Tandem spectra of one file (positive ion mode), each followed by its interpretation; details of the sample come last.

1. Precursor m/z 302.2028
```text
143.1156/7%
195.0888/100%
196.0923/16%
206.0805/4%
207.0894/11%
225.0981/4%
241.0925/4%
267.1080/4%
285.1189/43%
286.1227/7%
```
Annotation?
C14H28N3O4+; most likely C14H27N3O4 as [M+H]+. No structure assigned. Some main peaks are unassigned, so the spectrum may be mixed. Elutes at 156 s.

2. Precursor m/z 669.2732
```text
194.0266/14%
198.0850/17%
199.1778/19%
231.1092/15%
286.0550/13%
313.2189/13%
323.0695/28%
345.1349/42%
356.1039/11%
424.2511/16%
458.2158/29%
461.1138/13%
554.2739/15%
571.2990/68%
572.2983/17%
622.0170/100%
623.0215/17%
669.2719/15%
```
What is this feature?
Losses from the precursor: H3PO4 to 571.2990. Elutes at 157 s.

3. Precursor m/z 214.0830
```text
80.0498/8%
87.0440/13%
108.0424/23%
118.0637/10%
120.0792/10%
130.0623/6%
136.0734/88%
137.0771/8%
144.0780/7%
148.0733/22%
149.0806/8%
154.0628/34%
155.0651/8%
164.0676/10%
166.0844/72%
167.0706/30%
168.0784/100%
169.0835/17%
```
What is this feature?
Losses from the precursor: CH2O2 to 168.0784, C2H4O2 to 154.0628. Ion formula C13H12NO2+; adduct and structure open. A better scan would help confirm this. Some main peaks are unassigned, so the spectrum may be mixed. Elutes at 158 s.

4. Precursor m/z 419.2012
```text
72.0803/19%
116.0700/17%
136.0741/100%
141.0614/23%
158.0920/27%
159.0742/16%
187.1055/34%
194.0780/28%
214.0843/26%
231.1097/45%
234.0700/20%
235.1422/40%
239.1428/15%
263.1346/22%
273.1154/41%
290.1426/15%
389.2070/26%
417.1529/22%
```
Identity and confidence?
Losses from the precursor: C6H12O6 to 239.1428. Low-mass fragments fit 116.0700 C5H10NO2+, 72.0803 C4H10N+. Elutes at 159 s.

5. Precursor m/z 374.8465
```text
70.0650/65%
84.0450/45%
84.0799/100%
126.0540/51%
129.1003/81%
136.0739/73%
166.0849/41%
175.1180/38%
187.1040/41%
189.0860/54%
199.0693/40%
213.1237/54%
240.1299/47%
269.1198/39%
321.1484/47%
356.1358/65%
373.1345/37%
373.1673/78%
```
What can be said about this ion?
Low-mass fragments fit 84.0799 C5H10N+, 84.0450 C4H6NO+, 70.0650 C4H8N+. Elutes at 163 s.

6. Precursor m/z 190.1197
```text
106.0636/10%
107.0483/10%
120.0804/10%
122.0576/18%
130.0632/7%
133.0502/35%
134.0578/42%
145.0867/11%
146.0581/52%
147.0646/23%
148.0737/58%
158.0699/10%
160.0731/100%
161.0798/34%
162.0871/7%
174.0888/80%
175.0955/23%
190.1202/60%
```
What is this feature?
Losses from the precursor: C3H6 to 148.0737, C4H8 to 134.0578, C5H8 to 122.0576. Elutes at 164 s.

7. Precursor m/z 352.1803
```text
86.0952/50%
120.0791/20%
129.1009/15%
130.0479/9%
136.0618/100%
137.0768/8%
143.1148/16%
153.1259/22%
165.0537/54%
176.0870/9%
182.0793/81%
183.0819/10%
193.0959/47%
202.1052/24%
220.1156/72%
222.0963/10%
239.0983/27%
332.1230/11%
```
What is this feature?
Low-mass fragments fit 86.0952 C5H12N+. Elutes at 166 s.

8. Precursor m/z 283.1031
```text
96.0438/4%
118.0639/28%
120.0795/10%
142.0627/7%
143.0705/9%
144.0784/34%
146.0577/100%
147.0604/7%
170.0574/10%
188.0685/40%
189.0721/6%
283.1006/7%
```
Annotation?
Main product ions: 188.0685 C11H10NO2+, 120.0795 C8H10N+, 118.0639 C8H8N+. Ion formula C16H15N2O3+; adduct and structure open. Elutes at 168 s.

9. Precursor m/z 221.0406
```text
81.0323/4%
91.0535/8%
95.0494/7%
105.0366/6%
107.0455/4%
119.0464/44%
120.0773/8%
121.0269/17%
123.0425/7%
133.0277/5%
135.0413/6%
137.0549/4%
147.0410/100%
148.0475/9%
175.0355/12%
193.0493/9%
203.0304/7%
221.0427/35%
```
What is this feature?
Losses from the precursor: CH2O2 to 175.0355, C2H2O3 to 147.0410. Ranked ion formulas (unconfirmed): C9H10NaO5+, score 0.42. Elutes at 169 s.

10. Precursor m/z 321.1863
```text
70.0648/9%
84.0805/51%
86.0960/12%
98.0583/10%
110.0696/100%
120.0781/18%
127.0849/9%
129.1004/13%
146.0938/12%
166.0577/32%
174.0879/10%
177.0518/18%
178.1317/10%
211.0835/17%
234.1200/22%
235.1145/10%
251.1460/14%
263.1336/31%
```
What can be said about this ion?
Low-mass fragments fit 86.0960 C5H12N+, 84.0805 C5H10N+, 70.0648 C4H8N+. Elutes at 169 s.

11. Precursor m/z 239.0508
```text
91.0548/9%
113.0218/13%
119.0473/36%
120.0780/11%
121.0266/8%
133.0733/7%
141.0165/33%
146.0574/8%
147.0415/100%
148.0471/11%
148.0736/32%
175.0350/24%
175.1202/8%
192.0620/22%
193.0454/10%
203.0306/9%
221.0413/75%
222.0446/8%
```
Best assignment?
Losses from the precursor: H2O to 221.0413, CH2O2 + H2O to 175.0350. Ranked ion formulas (unconfirmed): C9H12NaO6+, score 0.64. If right, neutral C9H12O6, [M+Na]+. If C9H12NaO6+: fragments: 221.0413 C9H10NaO5+, 193.0454 C8H10NaO4+, 175.0350 C8H8NaO3+, 147.0415 C7H8NaO2+, 91.0548 C7H7+. Elutes at 171 s.

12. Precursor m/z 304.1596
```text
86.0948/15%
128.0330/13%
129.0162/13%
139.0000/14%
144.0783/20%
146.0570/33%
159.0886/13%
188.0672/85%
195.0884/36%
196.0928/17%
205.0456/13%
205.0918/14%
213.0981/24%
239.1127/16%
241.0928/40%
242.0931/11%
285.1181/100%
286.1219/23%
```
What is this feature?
Losses from the precursor: C3H9NO2 to 213.0981. Low-mass fragments fit 86.0948 C5H12N+. Elutes at 172 s.

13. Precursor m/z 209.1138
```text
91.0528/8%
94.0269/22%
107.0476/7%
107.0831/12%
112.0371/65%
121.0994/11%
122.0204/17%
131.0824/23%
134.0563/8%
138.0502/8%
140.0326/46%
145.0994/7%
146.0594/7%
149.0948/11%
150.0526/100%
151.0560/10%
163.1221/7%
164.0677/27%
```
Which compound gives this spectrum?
Losses from the precursor: C2H4O2 to 149.0948. Assigned ions: 149.0948 C10H13O+, 145.0994 C11H13+, 121.0994 C9H13+, 107.0476 C7H7O+, 91.0528 C7H7+. Ion formula probably C12H17O3+. Some main peaks are unassigned, so the spectrum may be mixed. Elutes at 173 s.

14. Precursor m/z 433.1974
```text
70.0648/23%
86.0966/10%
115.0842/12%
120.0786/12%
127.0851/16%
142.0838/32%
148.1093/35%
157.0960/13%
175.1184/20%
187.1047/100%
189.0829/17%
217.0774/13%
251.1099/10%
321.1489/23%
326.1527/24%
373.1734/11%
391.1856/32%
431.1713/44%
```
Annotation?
Losses from the precursor: C2H2O to 391.1856. Low-mass fragments fit 86.0966 C5H12N+, 70.0648 C4H8N+. Elutes at 174 s.

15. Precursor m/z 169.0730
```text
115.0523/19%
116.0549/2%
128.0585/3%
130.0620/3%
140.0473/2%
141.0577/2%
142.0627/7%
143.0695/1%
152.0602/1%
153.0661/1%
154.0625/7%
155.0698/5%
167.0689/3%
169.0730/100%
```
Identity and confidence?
Losses from the precursor: HCN to 142.0627. Ranked ion formulas (unconfirmed): C9H10N2Na+, score 0.08. Elutes at 177 s.

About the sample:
Source given for the study: food metagenome
Acquired on: maXis
Method: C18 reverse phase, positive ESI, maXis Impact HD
Extract: ethanol-water
Material: food
Data set: GFOP - Food - Plate1-26;28
Tags: Food, Global FoodOmics, GFOP, Beverage
Accession: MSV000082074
